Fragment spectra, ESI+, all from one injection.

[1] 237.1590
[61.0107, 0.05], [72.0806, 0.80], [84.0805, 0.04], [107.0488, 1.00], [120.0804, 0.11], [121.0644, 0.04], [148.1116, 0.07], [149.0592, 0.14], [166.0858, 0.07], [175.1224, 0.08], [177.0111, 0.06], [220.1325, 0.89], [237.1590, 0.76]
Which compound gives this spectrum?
Likely N-(4-aminobutyl)-3-(4-hydroxyphenyl)propanimidic acid, NCCCCNC(=O)CCc1ccc(O)cc1 (C13H20N2O2, [M+H]+). tR 0.7 min.
Peaks:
72.0806 C4H10N+ from *CCCCN
84.0805 C5H10N+ (loss of C8H11NO2)
107.0488 C7H7O+ hydroxybenzyl
120.0804 C8H10N+ (loss of C5H11NO2)
121.0644 C8H9O+ from *CCc1ccc(O)cc1
148.1116 C10H14N+ (loss of C3H7NO2)
149.0592 C9H9O2+ from *C(=O)CCc1ccc(O)cc1
166.0858 C9H12NO2+ from *NC(=O)CCc1ccc(O)cc1
175.1224 C11H15N2+ (loss of C2H6O2)
220.1325 C13H18NO2+ (loss of NH3)
237.1590 precursor
Structure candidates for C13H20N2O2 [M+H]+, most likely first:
N-(4-aminobutyl)-3-(4-hydroxyphenyl)propanimidic acid, NCCCCNC(=O)CCc1ccc(O)cc1, p=73%
not listed, p=27%

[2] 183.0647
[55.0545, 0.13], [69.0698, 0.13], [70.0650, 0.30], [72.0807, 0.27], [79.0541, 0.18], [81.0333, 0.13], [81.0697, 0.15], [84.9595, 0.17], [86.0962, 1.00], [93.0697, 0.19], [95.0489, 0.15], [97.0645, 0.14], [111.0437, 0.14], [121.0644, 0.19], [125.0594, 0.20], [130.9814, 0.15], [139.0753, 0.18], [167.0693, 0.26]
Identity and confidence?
Neutral losses: CO2 to 139.0753, C3H2O3 to 97.0645. Low-mass fragments fit 139.0753 C8H11O2+, 125.0594 C7H9O2+, 121.0644 C8H9O+, 111.0437 C6H7O2+, 97.0645 C6H9O+, 95.0489 C6H7O+, 93.0697 C7H9+, 81.0697 C6H9+, 81.0333 C5H5O+, 79.0541 C6H7+, 69.0698 C5H9+, 55.0545 C4H7+. No confident formula. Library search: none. tR 0.8 min.

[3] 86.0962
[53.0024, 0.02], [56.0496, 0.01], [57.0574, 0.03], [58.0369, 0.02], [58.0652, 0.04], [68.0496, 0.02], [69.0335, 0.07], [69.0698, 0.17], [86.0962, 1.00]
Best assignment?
C5H12N+; most likely C5H11N as [M+H]+. No structure assigned. tR 0.8 min.
Peaks:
58.0652 C3H8N+ (loss of C2H4)
69.0698 C5H9+ (loss of NH3)
86.0962 precursor
Structure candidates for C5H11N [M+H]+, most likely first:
pentan-2-imine, CCCC(C)=N, p=15%
Piperidine, C1CCNCC1, p=10%
not listed, p=75%

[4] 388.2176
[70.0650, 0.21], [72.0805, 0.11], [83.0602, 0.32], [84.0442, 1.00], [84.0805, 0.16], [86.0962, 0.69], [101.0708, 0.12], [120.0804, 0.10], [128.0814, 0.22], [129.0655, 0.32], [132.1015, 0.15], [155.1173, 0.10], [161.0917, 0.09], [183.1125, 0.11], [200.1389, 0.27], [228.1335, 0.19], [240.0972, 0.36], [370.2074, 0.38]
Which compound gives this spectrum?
Tentatively Gln-Gln-Leu, CC(C)CC(NC(=O)C(CCC(N)=O)NC(=O)C(N)CCC(N)=O)C(=O)O or a related isomer (C16H29N5O6, [M+H]+). tR 0.8 min.
Peaks:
70.0650 C4H8N+
72.0805 C4H10N+
83.0602 C4H7N2+
84.0442 C4H6NO+
84.0805 C5H10N+
86.0962 C5H12N+
101.0708 C4H9N2O+
120.0804 C8H10N+
128.0814 C5H10N3O+
129.0655 C5H9N2O2+
132.1015 C6H14NO2+
155.1173 C8H15N2O+
161.0917 C6H13N2O3+
183.1125 C9H15N2O2+
200.1389 C9H18N3O2+ (loss of C7H12N2O4)
228.1335 C10H18N3O3+ (loss of C6H12N2O3)
240.0972 C10H14N3O4+ (loss of C6H16N2O2)
370.2074 C16H28N5O5+ (loss of H2O)
Structure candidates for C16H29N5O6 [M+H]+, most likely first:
Gln-Gln-Leu, CC(C)CC(NC(=O)C(CCC(N)=O)NC(=O)C(N)CCC(N)=O)C(=O)O, p=43%
Gln-Gln-Ile, CCC(C)C(NC(=O)C(CCC(N)=O)NC(=O)C(N)CCC(N)=O)C(=O)O, p=10%
not listed, p=47%

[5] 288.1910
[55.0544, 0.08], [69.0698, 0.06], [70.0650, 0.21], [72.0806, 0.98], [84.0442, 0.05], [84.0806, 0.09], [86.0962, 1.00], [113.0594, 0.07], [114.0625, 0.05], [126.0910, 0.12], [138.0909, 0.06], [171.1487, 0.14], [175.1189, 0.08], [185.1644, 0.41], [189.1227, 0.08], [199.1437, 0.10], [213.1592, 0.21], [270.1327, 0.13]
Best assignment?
Tentatively Ile-Val-Gly, CCC(C)C(N)C(=O)NC(C(=O)NCC(=O)O)C(C)C or a related isomer (C13H25N3O4, [M+H]+). tR 0.7 min.
Peaks:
55.0544 C4H7+
69.0698 C5H9+
70.0650 C4H8N+
72.0806 C4H10N+
84.0442 C4H6NO+
84.0806 C5H10N+
86.0962 C5H12N+
113.0594 C6H9O2+ (loss of C7H17N3O2)
126.0910 C7H12NO+ (loss of C6H14N2O3)
138.0909 C8H12NO+ (loss of C5H14N2O3)
171.1487 C9H19N2O+ (loss of C4H7NO3)
185.1644 C10H21N2O+ (loss of C3H5NO3)
189.1227 C8H17N2O3+ (loss of C5H9NO)
199.1437 C10H19N2O2+ (loss of C3H7NO2)
213.1592 C11H21N2O2+ (loss of C2H5NO2)
Structure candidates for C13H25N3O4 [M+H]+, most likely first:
Ile-Val-Gly, CCC(C)C(N)C(=O)NC(C(=O)NCC(=O)O)C(C)C, p=43%
Val-Ile-Gly, CCC(C)C(NC(=O)C(N)C(C)C)C(=O)NCC(=O)O, p=4%
not listed, p=53%

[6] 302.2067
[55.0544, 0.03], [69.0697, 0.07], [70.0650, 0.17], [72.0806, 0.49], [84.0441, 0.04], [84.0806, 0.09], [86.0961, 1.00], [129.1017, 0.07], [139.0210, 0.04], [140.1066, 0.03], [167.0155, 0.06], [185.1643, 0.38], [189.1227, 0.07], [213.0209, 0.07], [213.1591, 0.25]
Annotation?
Tentatively Ile-Val-Ala, CCC(C)C(N)C(=O)NC(C(=O)NC(C)C(=O)O)C(C)C or a related isomer (C14H27N3O4, [M+H]+). tR 0.8 min.
Peaks:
69.0697 C5H9+
70.0650 C4H8N+
72.0806 C4H10N+
84.0806 C5H10N+
86.0961 C5H12N+
129.1017 C6H13N2O+ (loss of C8H15NO3)
185.1643 C10H21N2O+ (loss of C4H7NO3)
189.1227 C8H17N2O3+ (loss of C6H11NO)
213.1591 C11H21N2O2+ (loss of C3H7NO2)
Structure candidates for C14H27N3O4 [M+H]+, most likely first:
Ile-Val-Ala, CCC(C)C(N)C(=O)NC(C(=O)NC(C)C(=O)O)C(C)C, p=24%
Val-Ile-Ala, CCC(C)C(NC(=O)C(N)C(C)C)C(=O)NC(C)C(=O)O, p=4%
Leu-Val-Ala, CC(C)CC(N)C(=O)NC(C(=O)NC(C)C(=O)O)C(C)C, p=3%
not listed, p=69%

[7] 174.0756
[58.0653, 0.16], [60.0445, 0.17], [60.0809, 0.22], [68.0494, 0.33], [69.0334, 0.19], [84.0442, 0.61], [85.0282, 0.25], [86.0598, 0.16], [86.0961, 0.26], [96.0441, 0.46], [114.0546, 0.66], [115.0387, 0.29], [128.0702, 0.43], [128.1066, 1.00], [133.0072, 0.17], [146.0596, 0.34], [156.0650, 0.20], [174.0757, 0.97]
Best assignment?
Ion formula C7H12NO4+; adduct and structure open. tR 0.7 min.
Peaks:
58.0653 C3H8N+ (loss of C4H4O4)
60.0445 C2H6NO+ (loss of C5H6O3)
60.0809 C3H10N+ (loss of C4H2O4)
68.0494 C4H6N+ (loss of C3H6O4)
69.0334 C4H5O+ (loss of C3H7NO3)
84.0442 C4H6NO+ (loss of C3H6O3)
85.0282 C4H5O2+ (loss of C3H7NO2)
86.0598 C4H8NO+ (loss of C3H4O3)
86.0961 C5H12N+ (loss of C2O4)
96.0441 C5H6NO+ (loss of C2H6O3)
114.0546 C5H8NO2+ (loss of C2H4O2)
115.0387 C5H7O3+ (loss of C2H5NO)
128.0702 C6H10NO2+ (loss of CH2O2)
156.0650 C7H10NO3+ (loss of H2O)
174.0757 precursor

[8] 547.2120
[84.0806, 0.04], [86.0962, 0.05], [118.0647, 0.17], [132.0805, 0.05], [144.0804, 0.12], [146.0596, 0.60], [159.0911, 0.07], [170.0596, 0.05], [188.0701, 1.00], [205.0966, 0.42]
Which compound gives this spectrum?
Ion formula probably C22H32N6NaO9+. Another ion of the same compound would help confirm this. tR 0.9 min.
Peaks:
86.0962 C5H12N+
118.0647 C8H8N+
132.0805 C9H10N+
144.0804 C10H10N+
146.0596 C9H8NO+
159.0911 C10H11N2+
170.0596 C11H8NO+
188.0701 C11H10NO2+
205.0966 C11H13N2O2+

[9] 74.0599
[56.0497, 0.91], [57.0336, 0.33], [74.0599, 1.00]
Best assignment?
Ion formula C3H8NO+; adduct and structure open. Possibly formed in the source. tR 0.9 min.
Peaks:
56.0497 C3H6N+ (loss of H2O)
57.0336 C3H5O+ (loss of NH3)
74.0599 precursor

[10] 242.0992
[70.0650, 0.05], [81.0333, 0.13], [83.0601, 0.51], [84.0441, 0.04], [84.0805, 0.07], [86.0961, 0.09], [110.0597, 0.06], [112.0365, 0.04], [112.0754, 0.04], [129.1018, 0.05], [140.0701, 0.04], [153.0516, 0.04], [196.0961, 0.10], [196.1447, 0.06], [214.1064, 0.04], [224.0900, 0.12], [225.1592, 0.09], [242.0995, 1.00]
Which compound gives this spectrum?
Ion formula C9H17NNaO5+; adduct and structure open. This scan alone may not settle the call. tR 0.8 min.

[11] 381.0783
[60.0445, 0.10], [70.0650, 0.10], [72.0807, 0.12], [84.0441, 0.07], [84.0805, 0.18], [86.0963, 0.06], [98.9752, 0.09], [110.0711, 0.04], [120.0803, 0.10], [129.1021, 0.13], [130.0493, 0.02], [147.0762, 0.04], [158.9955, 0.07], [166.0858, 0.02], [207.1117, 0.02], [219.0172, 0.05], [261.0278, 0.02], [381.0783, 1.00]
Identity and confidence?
Low-mass fragments fit 147.0762 C5H11N2O3+, 130.0493 C5H8NO3+, 129.1021 C6H13N2O+, 120.0803 C8H10N+, 110.0711 C5H8N3+, 86.0963 C5H12N+, 84.0805 C5H10N+, 84.0441 C4H6NO+, 72.0807 C4H10N+, 70.0650 C4H8N+, 60.0445 C2H6NO+. Commonly read as 120.0803 (phenylalanine immonium), 110.0711 (histidine immonium), 86.0963 (leucine or isoleucine immonium), though other structures fit. No confident formula. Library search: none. tR 0.6 min.

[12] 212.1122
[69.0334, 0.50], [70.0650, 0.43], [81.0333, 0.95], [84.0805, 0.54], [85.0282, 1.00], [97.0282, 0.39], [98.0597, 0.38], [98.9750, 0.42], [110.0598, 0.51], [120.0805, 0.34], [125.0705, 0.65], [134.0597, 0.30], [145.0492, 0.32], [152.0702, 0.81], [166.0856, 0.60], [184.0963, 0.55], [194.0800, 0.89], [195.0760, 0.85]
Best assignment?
Ion formula probably C7H18NO6+. This scan alone may not settle the call. tR 0.7 min.

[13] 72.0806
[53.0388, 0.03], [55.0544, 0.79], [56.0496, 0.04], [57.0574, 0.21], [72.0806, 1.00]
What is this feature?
Ion formula C4H10N+; adduct and structure open. Possibly formed in the source. tR 0.7 min.
Peaks:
55.0544 C4H7+ (loss of NH3)
56.0496 C3H6N+ (loss of CH4)
72.0806 precursor

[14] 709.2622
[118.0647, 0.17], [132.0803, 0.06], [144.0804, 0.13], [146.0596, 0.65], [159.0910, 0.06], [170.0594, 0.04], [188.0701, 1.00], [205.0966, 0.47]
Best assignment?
Low-mass fragments fit 159.0910 C10H11N2+, 144.0804 C10H10N+, 132.0803 C9H10N+, 118.0647 C8H8N+. Tentative formulas, best first: C29H45N2O18+, score 0.09. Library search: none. tR 0.8 min.

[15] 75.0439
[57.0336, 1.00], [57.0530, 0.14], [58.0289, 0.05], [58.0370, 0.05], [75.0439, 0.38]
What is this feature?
C3H7O2+; most likely C3H6O2 as [M+H]+. No structure assigned. tR 0.8 min.
Peaks:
57.0336 C3H5O+ (loss of H2O)
75.0439 precursor
Structure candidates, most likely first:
propionate, CCC(=O)O as [M+H]+, p=21%
Reuterin, O=CCCO as [M+H]+, p=13%
Hydroxyacetone, CC(=O)CO as [M+H]+, p=11%
Glycerol, OCC(O)CO as [M+H-H2O]+, p=5%
not listed, p=50%

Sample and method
Organism: Mus musculus
Instrument: Q Exactive
Sample metadata: material: stomach tissue; method: C8 reverse phase, positive ESI, Q Exactive Plus, ddMS2
Data set: Mice GIMap Stomach Positive
